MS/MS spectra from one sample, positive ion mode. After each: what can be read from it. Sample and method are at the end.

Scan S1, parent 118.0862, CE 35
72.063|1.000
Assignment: Tentative composition C5H12NO2+. A better scan would help confirm this. Some main peaks are unassigned, so the spectrum may be mixed. RT = 7.2 min

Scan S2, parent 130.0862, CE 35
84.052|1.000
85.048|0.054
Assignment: Tentative composition C6H12NO2+. A better scan would help confirm this. Some main peaks are unassigned, so the spectrum may be mixed. RT = 7.2 min

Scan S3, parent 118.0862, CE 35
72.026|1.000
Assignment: Tentative composition C5H12NO2+. A better scan would help confirm this. Some main peaks are unassigned, so the spectrum may be mixed. RT = 7.2 min

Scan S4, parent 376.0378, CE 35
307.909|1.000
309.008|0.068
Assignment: Tentative composition C15H17Cl3N3O2+. A better scan would help confirm this. Some main peaks are unassigned, so the spectrum may be mixed. RT = 7.2 min

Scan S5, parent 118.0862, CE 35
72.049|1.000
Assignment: Tentative composition C5H12NO2+. Some main peaks are unassigned, so the spectrum may be mixed. RT = 7.2 min

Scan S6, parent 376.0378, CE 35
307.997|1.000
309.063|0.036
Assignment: Tentative composition C15H17Cl3N3O2+. A better scan would help confirm this. Some main peaks are unassigned, so the spectrum may be mixed. RT = 7.3 min

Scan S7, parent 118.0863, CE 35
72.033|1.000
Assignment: Tentative composition C5H12NO2+. A better scan would help confirm this. Some main peaks are unassigned, so the spectrum may be mixed. RT = 7.3 min

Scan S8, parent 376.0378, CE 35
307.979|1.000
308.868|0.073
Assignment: Tentative composition C15H17Cl3N3O2+. A better scan would help confirm this. RT = 7.3 min

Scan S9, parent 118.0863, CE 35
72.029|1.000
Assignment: Tentative composition C5H12NO2+. Some main peaks are unassigned, so the spectrum may be mixed. RT = 7.3 min

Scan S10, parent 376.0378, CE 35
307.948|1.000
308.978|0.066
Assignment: Tentative composition C15H17Cl3N3O2+. A better scan would help confirm this. Some main peaks are unassigned, so the spectrum may be mixed. RT = 7.3 min

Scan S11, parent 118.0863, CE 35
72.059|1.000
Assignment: Tentative composition C5H12NO2+. A better scan would help confirm this. Some main peaks are unassigned, so the spectrum may be mixed. RT = 7.3 min

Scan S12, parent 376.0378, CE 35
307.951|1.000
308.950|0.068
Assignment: Tentative composition C15H17Cl3N3O2+. A better scan would help confirm this. Some main peaks are unassigned, so the spectrum may be mixed. RT = 7.3 min

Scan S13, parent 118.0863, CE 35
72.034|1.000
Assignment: Tentative composition C5H12NO2+. A better scan would help confirm this. Some main peaks are unassigned, so the spectrum may be mixed. RT = 7.3 min

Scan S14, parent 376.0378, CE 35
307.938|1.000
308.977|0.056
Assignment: Tentative composition C15H17Cl3N3O2+. A better scan would help confirm this. Some main peaks are unassigned, so the spectrum may be mixed. RT = 7.4 min

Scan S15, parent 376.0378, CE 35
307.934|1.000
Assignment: Tentative composition C15H17Cl3N3O2+. A better scan would help confirm this. Some main peaks are unassigned, so the spectrum may be mixed. RT = 7.4 min

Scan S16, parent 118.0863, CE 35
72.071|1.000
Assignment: Tentative composition C5H12NO2+. A better scan would help confirm this. Some main peaks are unassigned, so the spectrum may be mixed. RT = 7.4 min

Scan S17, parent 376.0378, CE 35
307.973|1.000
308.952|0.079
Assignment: Tentatively Prochloraz, CCCN(CCOc1c(Cl)cc(Cl)cc1Cl)C(=O)n1ccnc1 (C15H16Cl3N3O2, [M+H]+). A better scan would help confirm this. (p = 0.66). RT = 7.4 min.
Structure candidates for C15H16Cl3N3O2 [M+H]+, most likely first: 66% Prochloraz, CCCN(CCOc1c(Cl)cc(Cl)cc1Cl)C(=O)n1ccnc1; 34% none of these
Peak formulas, by exact mass: 307.973 = C10H9Cl3N3O2+

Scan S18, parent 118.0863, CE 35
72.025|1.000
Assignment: Tentative composition C5H12NO2+. Some main peaks are unassigned, so the spectrum may be mixed. RT = 7.4 min

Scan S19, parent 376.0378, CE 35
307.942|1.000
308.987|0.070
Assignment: Tentative composition C15H17Cl3N3O2+. A better scan would help confirm this. Some main peaks are unassigned, so the spectrum may be mixed. RT = 7.4 min

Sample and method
Source given for the study: Cucurbita maxima
Instrument: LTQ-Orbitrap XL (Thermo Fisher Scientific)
Run details: treatment: raw; tissue: fruit; organism: Cucurbita maxima
Data set: LC-MS analysis of boiled squash
Repository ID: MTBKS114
